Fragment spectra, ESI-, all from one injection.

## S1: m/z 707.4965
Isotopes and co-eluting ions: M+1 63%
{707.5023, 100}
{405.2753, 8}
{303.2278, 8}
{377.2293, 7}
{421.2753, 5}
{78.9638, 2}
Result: Tentative composition C41H72O7P-. Observed at 2.3 min. Energy setting: 30.

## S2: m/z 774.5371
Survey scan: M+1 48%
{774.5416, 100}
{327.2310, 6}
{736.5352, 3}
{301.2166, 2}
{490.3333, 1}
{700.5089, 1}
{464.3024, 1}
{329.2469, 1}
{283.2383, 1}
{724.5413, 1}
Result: Ion C45H77NO7P-, likely [M-H]- of C45H78NO7P; structure open. Likely class: Glycerophospholipids. This scan alone may not settle the call. Observed at 2.3 min. Energy setting: 30.
Peaks:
- m/z 301.2166 C20H29O2-
- m/z 329.2469 C22H33O2-
- m/z 490.3333 C25H49NO6P-
- m/z 700.5089 C42H71NO5P-
- m/z 774.5416 C45H77NO7P- precursor

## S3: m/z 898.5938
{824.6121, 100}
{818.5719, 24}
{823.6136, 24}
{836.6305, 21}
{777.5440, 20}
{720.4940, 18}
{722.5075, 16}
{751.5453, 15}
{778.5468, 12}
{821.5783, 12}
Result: Tentative composition C50H86NNaO9P-. Another ion of the same compound would help confirm this. Observed at 2.3 min. Energy setting: 30.
Peaks:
- m/z 778.5468 C46H78NNaO5P-

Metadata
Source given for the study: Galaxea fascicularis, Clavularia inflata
Acquired on: ABI Sciex 6600 TripleTOF
Time: 72 h
Treatment: control (27 °C)
Material: whole coral holobiont
Method: HILIC, negative mode
Sample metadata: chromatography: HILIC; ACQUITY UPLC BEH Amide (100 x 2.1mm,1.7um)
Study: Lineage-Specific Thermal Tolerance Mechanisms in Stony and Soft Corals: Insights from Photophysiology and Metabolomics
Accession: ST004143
